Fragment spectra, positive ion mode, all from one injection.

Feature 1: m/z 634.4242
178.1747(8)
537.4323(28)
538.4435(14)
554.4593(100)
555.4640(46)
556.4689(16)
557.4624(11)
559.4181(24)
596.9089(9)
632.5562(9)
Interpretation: Best ion formula, uncertain: C29H64NO11S+. This scan alone may not settle the call. RT 8.1 min.

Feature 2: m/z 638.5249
177.1111(10)
182.0892(9)
294.1829(9)
339.3225(10) C22H43O2+
559.4106(11)
573.3135(16)
621.4875(53) C34H69O9+
622.4909(10)
623.4951(12)
638.5232(100) C34H72NO9+ precursor
Interpretation: Best ion formula, uncertain: C34H72NO9+. This scan alone may not settle the call. RT 8.1 min.

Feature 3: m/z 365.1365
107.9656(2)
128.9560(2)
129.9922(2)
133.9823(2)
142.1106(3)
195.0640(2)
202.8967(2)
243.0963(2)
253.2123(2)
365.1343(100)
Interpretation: Best ion formula, uncertain: C20H22NaO5+. This scan alone may not settle the call. RT 9.0 min.

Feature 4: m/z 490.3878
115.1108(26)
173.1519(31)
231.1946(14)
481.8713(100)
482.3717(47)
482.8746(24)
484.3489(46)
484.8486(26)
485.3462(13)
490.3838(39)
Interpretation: Best ion formula, uncertain: C30H52NO4+. This scan alone may not settle the call. Much of the strong signal is not assigned to this ion. RT 8.1 min.

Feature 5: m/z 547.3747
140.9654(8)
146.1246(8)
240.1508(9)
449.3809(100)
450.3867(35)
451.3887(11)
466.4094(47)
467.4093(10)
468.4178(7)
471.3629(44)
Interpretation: Best ion formula, uncertain: C25H56NO9S+. The selected precursor is its M+1 isotope peak. RT 8.0 min.

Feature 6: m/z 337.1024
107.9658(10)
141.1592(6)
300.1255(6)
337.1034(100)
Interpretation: Ion formula C18H18NaO5+; adduct and structure open. Another ion of the same compound would help confirm this. RT 8.6 min.

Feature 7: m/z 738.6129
145.1212(100) C8H17O2+
146.1262(9)
217.1801(25) C12H25O3+
289.2347(42) C16H33O4+
290.2366(13)
361.2900(13)
505.4074(10) C28H57O7+
721.5780(25) C40H81O10+
722.5822(19)
738.6024(20) C40H84NO10+ precursor
Interpretation: Best ion formula, uncertain: C40H84NO10+. RT 8.4 min.
Ranked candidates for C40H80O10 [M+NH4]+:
- 1,6,11,16,21,26,31,36,41,46-decaoxacyclopentacontane, C1CCOCCCCOCCCCOCCCCOCCCCOCCCCOCCCCOCCCCOCCCCOCCCCOC1 48%
- none of these 52%

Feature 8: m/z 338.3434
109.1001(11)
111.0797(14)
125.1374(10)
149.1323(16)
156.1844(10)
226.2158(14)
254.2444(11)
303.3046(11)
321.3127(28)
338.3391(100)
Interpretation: A weak lead: FA 22:1 amide, C22H43NO, [M+H]+. RT 8.4 min.

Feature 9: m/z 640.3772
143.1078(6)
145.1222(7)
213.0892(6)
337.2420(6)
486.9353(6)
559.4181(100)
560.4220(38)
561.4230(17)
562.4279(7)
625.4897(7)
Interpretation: Ion C29H60NaO11S+, likely [M+Na]+ of C29H60O11S; structure open. The selected precursor is its M+1 isotope peak. RT 8.2 min.

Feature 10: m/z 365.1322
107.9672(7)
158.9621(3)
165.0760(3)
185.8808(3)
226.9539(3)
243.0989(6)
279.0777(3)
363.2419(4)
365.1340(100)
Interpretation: Best ion formula, uncertain: C20H22NaO5+. This scan alone may not settle the call. RT 8.8 min.

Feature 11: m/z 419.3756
133.0837(100)
134.0848(11)
151.0948(10) C6H15O4+
177.1109(29)
178.1128(10)
195.1215(97) C8H19O5+
196.1256(12)
375.3457(11) C22H47O4+
376.3625(8)
419.3720(66) C24H51O5+ precursor
Interpretation: [M+H]+ of C24H50O5; a weak lead is 2-[2-[2-(2-hexadecoxyethoxy)ethoxy]ethoxy]ethanol, CCCCCCCCCCCCCCCCOCCOCCOCCOCCO or something close to it. Likely class: Organooxygen compounds. RT 8.0 min.
Ranked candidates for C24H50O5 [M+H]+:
- 2-[2-[2-(2-hexadecoxyethoxy)ethoxy]ethoxy]ethanol, CCCCCCCCCCCCCCCCOCCOCCOCCOCCO 56%
- none of these 44%

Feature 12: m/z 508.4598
133.0830(12)
148.9381(8)
177.1132(15)
221.1345(14) C10H21O5+
239.1493(27) C10H23O6+
243.9371(8)
341.3452(13)
491.4298(100) C28H59O6+
492.4327(31)
508.4525(24) C28H62NO6+ precursor
Interpretation: Ion C28H62NO6+, likely [M+NH4]+ of C28H58O6; structure open. Likely class: Organooxygen compounds. This scan alone may not settle the call. RT 8.6 min.
Ranked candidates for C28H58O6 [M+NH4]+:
- 2-[2-[2-[2-(2-octadecoxyethoxy)ethoxy]ethoxy]ethoxy]ethanol, CCCCCCCCCCCCCCCCCCOCCOCCOCCOCCOCCO 36%
- none of these 64%

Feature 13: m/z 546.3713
133.0834(4) C6H13O3+
239.1446(11) C14H23OS+
250.9047(4)
299.2863(6)
449.3823(100) C25H53O6+
450.3843(37)
451.3944(6)
466.4059(41)
467.4135(14)
471.3637(4)
Interpretation: [M+NH4]+ of C25H52O9S; a weak lead is CCCCCCCCCCCCCCCOCCOCCOCCOCCOCCOS(=O)(=O)O or something close to it. RT 8.1 min.
Ranked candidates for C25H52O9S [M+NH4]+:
- CCCCCCCCCCCCCCCOCCOCCOCCOCCOCCOS(=O)(=O)O 54%
- none of these 46%

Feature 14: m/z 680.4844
327.0758(42)
365.1303(32)
383.1361(72) C22H24O4P+
384.1455(15)
439.2002(45) C26H32O4P+
440.2044(19)
495.2672(19) C30H40O4P+
663.4528(100) C42H64O4P+
664.4603(47)
665.4578(20)
Interpretation: [M+NH4]+ of C42H63O4P, probably Tris(2,4-di-tert-butylphenyl)phosphate, CC(C)(C)c1ccc(OP(=O)(Oc2ccc(C(C)(C)C)cc2C(C)(C)C)Oc2ccc(C(C)(C)C)cc2C(C)(C)C)c(C(C)(C)C)c1. RT 8.8 min.
Ranked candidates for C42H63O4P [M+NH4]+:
- Tris(2,4-di-tert-butylphenyl)phosphate, CC(C)(C)c1ccc(OP(=O)(Oc2ccc(C(C)(C)C)cc2C(C)(C)C)Oc2ccc(C(C)(C)C)cc2C(C)(C)C)c(C(C)(C)C)c1 80%
- none of these 20%

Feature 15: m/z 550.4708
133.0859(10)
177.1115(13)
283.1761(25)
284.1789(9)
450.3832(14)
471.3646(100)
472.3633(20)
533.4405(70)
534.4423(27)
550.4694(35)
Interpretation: Best ion formula, uncertain: C30H64NO7+. This scan alone may not settle the call. RT 8.1 min.

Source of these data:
Organism or sample type: Homo sapiens
Acquired on: maXis
Sample: material: skin swab
Dataset: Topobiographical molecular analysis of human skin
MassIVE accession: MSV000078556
